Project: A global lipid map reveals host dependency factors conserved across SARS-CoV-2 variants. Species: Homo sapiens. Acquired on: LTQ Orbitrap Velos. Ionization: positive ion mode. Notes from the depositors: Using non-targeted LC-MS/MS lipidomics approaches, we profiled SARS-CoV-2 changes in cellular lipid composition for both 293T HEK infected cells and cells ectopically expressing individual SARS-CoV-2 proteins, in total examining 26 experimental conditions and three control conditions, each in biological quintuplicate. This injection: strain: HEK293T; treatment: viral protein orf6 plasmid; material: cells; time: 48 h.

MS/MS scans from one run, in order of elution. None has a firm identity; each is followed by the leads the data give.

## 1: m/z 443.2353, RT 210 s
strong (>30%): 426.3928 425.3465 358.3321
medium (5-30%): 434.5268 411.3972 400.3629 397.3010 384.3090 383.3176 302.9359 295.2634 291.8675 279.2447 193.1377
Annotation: Ion formula probably C28H31N2O3+. This scan alone may not settle the call. Some main peaks are unassigned, so the spectrum may be mixed.

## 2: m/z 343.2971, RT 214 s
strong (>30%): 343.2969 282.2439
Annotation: Ion formula probably C19H39N2O3+.
Peak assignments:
  m/z 343.2969 precursor
  m/z 282.2439 C17H32NO2+ loss of C2H7NO

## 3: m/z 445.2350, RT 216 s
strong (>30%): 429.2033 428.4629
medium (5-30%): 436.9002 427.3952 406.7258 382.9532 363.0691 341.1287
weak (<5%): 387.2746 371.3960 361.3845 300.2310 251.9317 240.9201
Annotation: Ion formula probably C24H33N2O6+.
Peak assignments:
  m/z 429.2033 C23H29N2O6+ loss of CH4

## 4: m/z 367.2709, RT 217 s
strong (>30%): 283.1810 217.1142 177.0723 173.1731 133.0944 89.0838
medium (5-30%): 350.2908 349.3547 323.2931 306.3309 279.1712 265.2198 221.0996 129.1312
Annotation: The ion is C18H39O7+. This scan alone may not settle the call. Some main peaks are unassigned, so the spectrum may be mixed.

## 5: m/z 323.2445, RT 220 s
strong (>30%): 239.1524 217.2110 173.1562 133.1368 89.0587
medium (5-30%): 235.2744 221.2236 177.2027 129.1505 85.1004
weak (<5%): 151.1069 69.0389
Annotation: The ion is C16H35O6+. This scan alone may not settle the call. Some main peaks are unassigned, so the spectrum may be mixed.

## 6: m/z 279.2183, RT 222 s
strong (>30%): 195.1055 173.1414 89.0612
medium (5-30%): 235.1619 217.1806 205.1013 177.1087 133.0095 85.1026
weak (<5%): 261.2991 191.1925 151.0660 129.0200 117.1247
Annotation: The ion is C14H31O5+. This scan alone may not settle the call. Some main peaks are unassigned, so the spectrum may be mixed.

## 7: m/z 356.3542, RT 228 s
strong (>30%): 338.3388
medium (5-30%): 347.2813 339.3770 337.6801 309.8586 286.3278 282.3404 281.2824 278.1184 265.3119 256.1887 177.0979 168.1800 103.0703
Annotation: Ion formula probably C22H46NO2+. This scan alone may not settle the call.

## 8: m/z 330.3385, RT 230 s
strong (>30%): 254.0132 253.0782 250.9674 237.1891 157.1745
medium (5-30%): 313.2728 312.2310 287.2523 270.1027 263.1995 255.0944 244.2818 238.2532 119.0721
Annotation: The ion is C20H44NO2+. This scan alone may not settle the call. Some main peaks are unassigned, so the spectrum may be mixed.

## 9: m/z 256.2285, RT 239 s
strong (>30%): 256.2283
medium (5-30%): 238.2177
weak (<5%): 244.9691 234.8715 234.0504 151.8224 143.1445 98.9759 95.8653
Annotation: Ion formula probably C15H30NO2+. This scan alone may not settle the call.
Peak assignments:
  m/z 256.2283 precursor
  m/z 238.2177 C15H28NO+ loss of H2O
  m/z 143.1445 C9H19O+

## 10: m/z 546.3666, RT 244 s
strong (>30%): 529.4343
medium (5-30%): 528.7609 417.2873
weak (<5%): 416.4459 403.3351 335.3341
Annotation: The ion is C28H52NO9+. This scan alone may not settle the call. Some main peaks are unassigned, so the spectrum may be mixed.

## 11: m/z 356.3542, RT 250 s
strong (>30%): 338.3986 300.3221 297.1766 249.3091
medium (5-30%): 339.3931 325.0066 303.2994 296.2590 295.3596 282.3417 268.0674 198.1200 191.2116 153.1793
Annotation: The ion is C22H46NO2+. This scan alone may not settle the call. Some main peaks are unassigned, so the spectrum may be mixed.

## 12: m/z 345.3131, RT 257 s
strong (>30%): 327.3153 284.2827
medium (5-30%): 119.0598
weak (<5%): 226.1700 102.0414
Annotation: Ion formula probably C19H41N2O3+. This scan alone may not settle the call.

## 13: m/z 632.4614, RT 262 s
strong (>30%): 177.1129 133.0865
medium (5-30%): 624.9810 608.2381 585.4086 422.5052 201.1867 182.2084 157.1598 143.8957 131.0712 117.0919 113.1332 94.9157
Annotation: [M+NH4]+ of C30H62O12; best candidate, uncertain: CCCCCCCCOCCOCCOCCOCCOCCOCCOCCOCCOCCOCCOCCO. Class: Organooxygen compounds.
Peak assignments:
  m/z 201.1867 C12H25O2+
  m/z 177.1129 C8H17O4+
  m/z 157.1598 C10H21O+
  m/z 133.0865 C6H13O3+
  m/z 131.0712 C6H11O3+
  m/z 117.0919 C6H13O2+
  m/z 113.1332 C8H17+
Candidates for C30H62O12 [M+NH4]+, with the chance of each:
  CCCCCCCCOCCOCCOCCOCCOCCOCCOCCOCCOCCOCCOCCO, p=64%
  other, p=36%

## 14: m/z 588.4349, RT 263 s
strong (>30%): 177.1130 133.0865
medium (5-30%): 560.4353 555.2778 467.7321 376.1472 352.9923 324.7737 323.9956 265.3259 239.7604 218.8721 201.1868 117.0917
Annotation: Ion formula probably C28H62NO11+.
Peak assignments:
  m/z 201.1868 C12H25O2+
  m/z 177.1130 C8H17O4+
  m/z 133.0865 C6H13O3+
  m/z 117.0917 C6H13O2+
Candidates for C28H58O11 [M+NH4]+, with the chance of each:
  CCCCCCCCOCCOCCOCCOCCOCCOCCOCCOCCOCCOCCO, p=13%
  other, p=87%

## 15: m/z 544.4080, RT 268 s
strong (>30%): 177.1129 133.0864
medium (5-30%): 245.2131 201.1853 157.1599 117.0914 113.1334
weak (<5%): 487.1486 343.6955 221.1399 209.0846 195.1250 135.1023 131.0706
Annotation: [M+NH4]+ of C26H54O10; best candidate, uncertain: CCCCCCCCOCCOCCOCCOCCOCCOCCOCCOCCOCCO.
Peak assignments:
  m/z 245.2131 C14H29O3+
  m/z 201.1853 C12H25O2+
  m/z 177.1129 C8H17O4+
  m/z 157.1599 C10H21O+
  m/z 133.0864 C6H13O3+
  m/z 117.0914 C6H13O2+
  m/z 113.1334 C8H17+
Candidates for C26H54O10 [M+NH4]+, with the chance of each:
  CCCCCCCCOCCOCCOCCOCCOCCOCCOCCOCCOCCO, p=54%
  CCCCC(CC)COCCOCCOCCOCCOCCOCCOCCOCCOCCO, p=6%
  other, p=40%

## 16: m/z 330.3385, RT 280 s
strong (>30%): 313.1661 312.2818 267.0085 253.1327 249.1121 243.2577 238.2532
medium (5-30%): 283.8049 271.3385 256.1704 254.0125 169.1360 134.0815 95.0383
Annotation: Ion formula probably C20H44NO2+. This scan alone may not settle the call. Some main peaks are unassigned, so the spectrum may be mixed.

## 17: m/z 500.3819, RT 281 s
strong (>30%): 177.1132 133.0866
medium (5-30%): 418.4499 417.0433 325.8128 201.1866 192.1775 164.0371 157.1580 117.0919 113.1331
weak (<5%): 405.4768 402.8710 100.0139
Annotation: C24H54NO9+; most likely C24H50O9 as [M+NH4]+. No structure assigned. This scan alone may not settle the call.
Peak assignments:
  m/z 201.1866 C12H25O2+
  m/z 177.1132 C8H17O4+
  m/z 133.0866 C6H13O3+
  m/z 117.0919 C6H13O2+
  m/z 113.1331 C8H17+
Candidates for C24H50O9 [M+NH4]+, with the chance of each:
  CCCCCCCCOCCOCCOCCOCCOCCOCCOCCOCCO, p=42%
  CCCCC(CC)COCCOCCOCCOCCOCCOCCOCCOCCO, p=8%
  other, p=50%

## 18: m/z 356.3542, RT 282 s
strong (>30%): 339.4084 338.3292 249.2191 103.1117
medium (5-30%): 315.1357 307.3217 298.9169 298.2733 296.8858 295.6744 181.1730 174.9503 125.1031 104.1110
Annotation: Ion formula probably C22H46NO2+. Some main peaks are unassigned, so the spectrum may be mixed.

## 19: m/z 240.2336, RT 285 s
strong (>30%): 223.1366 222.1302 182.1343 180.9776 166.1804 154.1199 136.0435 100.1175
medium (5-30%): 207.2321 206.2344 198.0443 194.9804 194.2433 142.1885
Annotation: Ion formula probably C15H30NO+. This scan alone may not settle the call. Some main peaks are unassigned, so the spectrum may be mixed.

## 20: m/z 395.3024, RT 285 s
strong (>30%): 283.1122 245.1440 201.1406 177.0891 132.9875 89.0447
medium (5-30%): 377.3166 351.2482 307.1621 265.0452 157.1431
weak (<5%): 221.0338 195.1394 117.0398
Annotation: Ion formula probably C20H43O7+. This scan alone may not settle the call. Some main peaks are unassigned, so the spectrum may be mixed.

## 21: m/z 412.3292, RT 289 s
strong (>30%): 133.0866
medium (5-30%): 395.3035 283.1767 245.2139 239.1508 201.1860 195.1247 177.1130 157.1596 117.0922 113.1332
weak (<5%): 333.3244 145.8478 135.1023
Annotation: [M+NH4]+ of C20H42O7; best candidate, uncertain: CCCCCCCCOCCOCCOCCOCCOCCOCCO.
Peak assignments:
  m/z 283.1767 C12H27O7+
  m/z 239.1508 C10H23O6+
  m/z 201.1860 C12H25O2+
  m/z 177.1130 C8H17O4+
  m/z 157.1596 C10H21O+
  m/z 133.0866 C6H13O3+
  m/z 117.0922 C6H13O2+
  m/z 113.1332 C8H17+
Candidates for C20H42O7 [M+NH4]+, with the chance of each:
  CCCCCCCCOCCOCCOCCOCCOCCOCCO, p=54%
  other, p=46%

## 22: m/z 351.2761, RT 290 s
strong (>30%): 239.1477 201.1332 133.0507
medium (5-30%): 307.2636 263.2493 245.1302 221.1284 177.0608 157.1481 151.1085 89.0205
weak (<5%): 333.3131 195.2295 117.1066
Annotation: The ion is C18H39O6+. This scan alone may not settle the call.

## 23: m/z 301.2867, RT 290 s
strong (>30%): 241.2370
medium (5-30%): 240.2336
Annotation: The ion is C17H37N2O2+. This scan alone may not settle the call. Some main peaks are unassigned, so the spectrum may be mixed.

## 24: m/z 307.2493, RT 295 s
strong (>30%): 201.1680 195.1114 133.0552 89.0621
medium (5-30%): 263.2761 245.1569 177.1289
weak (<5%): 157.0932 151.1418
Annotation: The ion is C16H35O5+. This scan alone may not settle the call. Some main peaks are unassigned, so the spectrum may be mixed.

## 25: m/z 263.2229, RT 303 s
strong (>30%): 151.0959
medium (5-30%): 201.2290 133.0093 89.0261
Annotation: The ion is C14H31O4+. This scan alone may not settle the call.

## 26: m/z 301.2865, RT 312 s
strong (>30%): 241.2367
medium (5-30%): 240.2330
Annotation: Ion formula probably C17H37N2O2+. Some main peaks are unassigned, so the spectrum may be mixed.

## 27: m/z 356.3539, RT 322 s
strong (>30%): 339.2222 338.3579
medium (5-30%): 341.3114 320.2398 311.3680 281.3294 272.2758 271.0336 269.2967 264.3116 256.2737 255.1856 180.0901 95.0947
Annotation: Ion formula probably C22H46NO2+. Some main peaks are unassigned, so the spectrum may be mixed.

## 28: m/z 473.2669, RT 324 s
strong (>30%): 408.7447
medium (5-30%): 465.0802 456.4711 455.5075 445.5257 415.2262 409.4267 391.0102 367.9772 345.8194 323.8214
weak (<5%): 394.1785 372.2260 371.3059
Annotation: Ion formula probably C26H37N2O6+. This scan alone may not settle the call. Some main peaks are unassigned, so the spectrum may be mixed.

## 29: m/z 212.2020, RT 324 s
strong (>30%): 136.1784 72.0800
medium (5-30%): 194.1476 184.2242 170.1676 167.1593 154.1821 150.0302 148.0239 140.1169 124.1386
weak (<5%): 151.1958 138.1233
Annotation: Ion formula probably C13H26NO+. This scan alone may not settle the call. Some main peaks are unassigned, so the spectrum may be mixed.
